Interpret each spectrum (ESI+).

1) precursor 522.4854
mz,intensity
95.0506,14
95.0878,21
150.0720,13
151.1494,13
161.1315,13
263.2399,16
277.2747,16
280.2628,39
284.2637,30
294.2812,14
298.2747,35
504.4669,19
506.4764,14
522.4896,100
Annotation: Composition C33H64NO3+; not identified further. A better scan would help confirm this. RT = 8.7 min

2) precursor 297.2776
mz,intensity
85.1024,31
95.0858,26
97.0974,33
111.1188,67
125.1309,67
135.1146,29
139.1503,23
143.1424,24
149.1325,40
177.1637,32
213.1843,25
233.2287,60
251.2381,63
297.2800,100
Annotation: Composition C19H37O2+; not identified further. Some main peaks are unassigned, so the spectrum may be mixed. RT = 8.7 min

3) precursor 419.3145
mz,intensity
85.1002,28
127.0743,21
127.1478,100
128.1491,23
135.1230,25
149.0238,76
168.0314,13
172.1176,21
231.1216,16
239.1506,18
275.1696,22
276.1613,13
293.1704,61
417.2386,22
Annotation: Composition C26H43O4+; not identified further. A better scan would help confirm this. Some main peaks are unassigned, so the spectrum may be mixed. RT = 8.8 min

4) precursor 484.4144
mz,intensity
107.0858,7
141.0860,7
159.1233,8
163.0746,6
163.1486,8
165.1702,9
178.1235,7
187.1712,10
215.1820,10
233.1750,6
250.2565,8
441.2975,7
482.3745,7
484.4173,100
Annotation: Tentative composition C32H54NO2+. This ion alone may not settle the call. RT = 8.8 min

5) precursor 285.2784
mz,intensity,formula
82.0639,5,
103.0779,5,
117.0878,5,
145.1279,8,
173.1553,9,
181.1580,5,
225.2284,5,
237.2321,7,
240.1994,6,
257.2480,100,C16H33O2+ loss of C2H4
257.2899,5,
258.2498,12,
275.2608,9,
285.2773,81,C18H37O2+ (precursor)
Annotation: Tentatively ethyl hexadecanoate, CCCCCCCCCCCCCCCC(=O)OCC or a related isomer (C18H36O2, [M+H]+). A better scan would help confirm this. Confidence 0.64. RT = 8.8 min.
Possible structures for C18H36O2 [M+H]+ (probability): ethyl hexadecanoate, CCCCCCCCCCCCCCCC(=O)OCC: 23%; stearic acid, CCCCCCCCCCCCCCCCCC(=O)O: 5%; not listed: 72%

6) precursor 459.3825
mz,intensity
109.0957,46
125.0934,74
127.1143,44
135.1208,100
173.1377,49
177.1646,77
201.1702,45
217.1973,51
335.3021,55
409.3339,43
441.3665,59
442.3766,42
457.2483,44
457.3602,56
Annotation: Tentative composition C30H51O3+. Some main peaks are unassigned, so the spectrum may be mixed. RT = 8.8 min

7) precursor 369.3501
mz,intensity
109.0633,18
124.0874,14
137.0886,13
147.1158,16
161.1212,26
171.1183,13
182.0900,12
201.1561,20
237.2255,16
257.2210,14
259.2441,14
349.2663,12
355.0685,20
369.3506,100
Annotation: Tentative composition C27H45+. A better scan would help confirm this. Some main peaks are unassigned, so the spectrum may be mixed. RT = 8.8 min

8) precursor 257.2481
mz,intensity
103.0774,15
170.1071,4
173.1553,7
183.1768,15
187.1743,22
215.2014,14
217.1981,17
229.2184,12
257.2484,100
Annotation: Composition C16H33O2+; not identified further. A better scan would help confirm this. RT = 8.8 min

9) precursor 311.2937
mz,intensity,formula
123.1199,11,
124.0877,10,
135.1207,11,
137.1288,11,
149.1323,14,C11H17+
153.1268,15,C10H17O+
163.1482,10,C12H19+
165.0908,10,
191.1810,22,
237.1101,10,
247.2452,29,
265.2512,90,C18H33O+ loss of C2H6O
266.2641,21,
311.2935,100,C20H39O2+ (precursor)
Annotation: C20H39O2+; most likely C20H38O2 as [M+H]+. No structure assigned. Confidence 0.87. RT = 8.9 min

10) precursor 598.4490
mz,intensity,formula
81.0313,11,
101.0962,13,C6H13O+
115.1113,83,C7H15O+
117.0917,42,C6H13O2+
173.1543,100,C10H21O2+
174.1573,14,
175.1339,37,
185.1337,10,
231.1947,31,C13H27O3+
233.1734,35,C12H25O4+
243.1741,10,C17H23O+
289.2374,13,C16H33O4+
291.2161,17,C15H31O5+
543.3907,8,
Annotation: Tentative composition C30H64NO10+. Confidence 0.76. RT = 8.9 min

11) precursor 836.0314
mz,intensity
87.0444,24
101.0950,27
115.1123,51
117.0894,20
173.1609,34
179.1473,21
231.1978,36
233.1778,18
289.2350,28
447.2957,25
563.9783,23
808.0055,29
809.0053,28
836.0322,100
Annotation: Low-mass fragments fit 115.1123 C7H15O+, 87.0444 C4H7O2+. No confident formula. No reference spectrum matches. RT = 9.0 min

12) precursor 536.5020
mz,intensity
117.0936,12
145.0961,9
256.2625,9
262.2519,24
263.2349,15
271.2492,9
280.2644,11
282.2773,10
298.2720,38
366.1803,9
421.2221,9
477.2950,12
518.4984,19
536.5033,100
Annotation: Composition C34H66NO3+; not identified further. RT = 9.0 min

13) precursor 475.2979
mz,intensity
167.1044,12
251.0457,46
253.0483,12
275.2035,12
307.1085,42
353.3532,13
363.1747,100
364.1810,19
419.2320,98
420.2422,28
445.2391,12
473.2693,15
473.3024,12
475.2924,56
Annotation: Composition C28H44O4P+; not identified further. A better scan would help confirm this. RT = 9.1 min

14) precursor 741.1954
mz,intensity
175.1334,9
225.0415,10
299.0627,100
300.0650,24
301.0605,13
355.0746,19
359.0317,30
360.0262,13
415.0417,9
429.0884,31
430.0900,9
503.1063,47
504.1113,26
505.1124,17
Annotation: Reads as siloxane background ion. Confidence 0.95. RT = 9.1 min

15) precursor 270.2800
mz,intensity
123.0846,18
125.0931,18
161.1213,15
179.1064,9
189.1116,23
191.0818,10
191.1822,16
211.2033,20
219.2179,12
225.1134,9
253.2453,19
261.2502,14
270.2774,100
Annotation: Tentative composition C17H36NO+. A better scan would help confirm this. Some main peaks are unassigned, so the spectrum may be mixed. RT = 9.2 min

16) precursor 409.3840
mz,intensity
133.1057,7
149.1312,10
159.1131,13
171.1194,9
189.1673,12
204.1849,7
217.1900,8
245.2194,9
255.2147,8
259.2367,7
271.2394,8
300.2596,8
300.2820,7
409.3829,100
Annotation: Composition C30H49+; not identified further. A better scan would help confirm this. RT = 9.2 min

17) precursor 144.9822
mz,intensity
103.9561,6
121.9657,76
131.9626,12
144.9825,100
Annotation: Reads as inorganic or metal-containing ion. Confidence 0.80. RT = 9.4 min

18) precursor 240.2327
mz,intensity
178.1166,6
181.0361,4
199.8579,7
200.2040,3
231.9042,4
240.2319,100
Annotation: Tentative composition C15H30NO+. A better scan would help confirm this. RT = 9.4 min

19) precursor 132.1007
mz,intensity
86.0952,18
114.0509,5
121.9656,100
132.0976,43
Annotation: Tentative composition C6H14NO2+. A better scan would help confirm this. Some main peaks are unassigned, so the spectrum may be mixed. RT = 9.4 min

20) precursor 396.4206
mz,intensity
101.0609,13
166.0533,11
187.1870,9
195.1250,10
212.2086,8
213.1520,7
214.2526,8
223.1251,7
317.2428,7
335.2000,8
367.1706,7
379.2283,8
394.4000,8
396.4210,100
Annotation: Tentative composition C26H54NO+. A better scan would help confirm this. RT = 9.5 min

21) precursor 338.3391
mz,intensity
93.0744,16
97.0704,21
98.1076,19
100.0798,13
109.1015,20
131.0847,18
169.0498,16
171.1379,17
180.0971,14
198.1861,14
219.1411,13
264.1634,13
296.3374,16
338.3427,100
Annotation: Composition C22H44NO+; not identified further. A better scan would help confirm this. RT = 9.5 min

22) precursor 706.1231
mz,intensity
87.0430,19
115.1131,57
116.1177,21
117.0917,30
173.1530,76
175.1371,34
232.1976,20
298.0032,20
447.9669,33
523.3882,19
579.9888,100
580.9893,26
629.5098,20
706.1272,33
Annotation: Low-mass fragments fit 117.0917 C6H13O2+, 87.0430 C4H7O2+. No confident formula. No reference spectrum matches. RT = 9.5 min

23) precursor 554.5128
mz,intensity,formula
125.0972,13,
224.8959,9,
252.2675,25,C17H34N+
264.2709,74,
265.2883,10,C19H37+
282.2743,26,
327.2256,9,
506.4913,18,C33H64NO2+ loss of CH4O2
518.5178,22,
536.5001,100,C34H66NO3+ loss of H2O
536.5579,17,
537.5118,54,
537.5510,20,
538.5172,12,
Annotation: C34H68NO4+; most likely C34H67NO4 as [M+H]+. No structure assigned. Likely class: Sphingolipids. Confidence 0.83. RT = 9.6 min

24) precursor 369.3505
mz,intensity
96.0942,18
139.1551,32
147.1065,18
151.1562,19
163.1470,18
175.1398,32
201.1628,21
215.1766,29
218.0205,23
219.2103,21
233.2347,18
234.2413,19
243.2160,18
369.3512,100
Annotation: Composition C27H45+; not identified further. A better scan would help confirm this. Some main peaks are unassigned, so the spectrum may be mixed. RT = 9.6 min

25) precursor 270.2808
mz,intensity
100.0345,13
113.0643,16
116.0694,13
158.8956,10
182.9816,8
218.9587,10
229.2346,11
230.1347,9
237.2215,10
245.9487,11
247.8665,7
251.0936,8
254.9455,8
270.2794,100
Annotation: Tentative composition C17H36NO+. A better scan would help confirm this. RT = 9.7 min

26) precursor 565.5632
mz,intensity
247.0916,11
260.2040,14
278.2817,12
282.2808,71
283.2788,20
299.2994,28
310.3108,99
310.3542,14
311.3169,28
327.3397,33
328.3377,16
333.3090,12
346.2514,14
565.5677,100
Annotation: Composition C36H73N2O2+; not identified further. A better scan would help confirm this. RT = 9.7 min

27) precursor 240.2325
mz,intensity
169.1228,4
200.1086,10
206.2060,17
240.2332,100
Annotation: Tentative composition C15H30NO+. A better scan would help confirm this. RT = 9.9 min

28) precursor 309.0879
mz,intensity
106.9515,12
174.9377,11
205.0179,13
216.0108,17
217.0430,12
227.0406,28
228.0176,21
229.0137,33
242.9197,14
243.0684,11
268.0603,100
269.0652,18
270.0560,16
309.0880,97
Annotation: Tentative composition C17H14ClN4+. A better scan would help confirm this. Some main peaks are unassigned, so the spectrum may be mixed. RT = 9.9 min

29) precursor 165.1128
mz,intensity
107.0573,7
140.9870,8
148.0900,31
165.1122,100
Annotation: Tentative composition C8H13N4+. A better scan would help confirm this. RT = 9.9 min

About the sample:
Source: Homo sapiens
MS platform: maXis
Preparation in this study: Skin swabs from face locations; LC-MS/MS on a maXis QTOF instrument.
Material: facial skin swab
Time: day 14, 88 hours after use
Treatment: Colgate facial cleanser
Study: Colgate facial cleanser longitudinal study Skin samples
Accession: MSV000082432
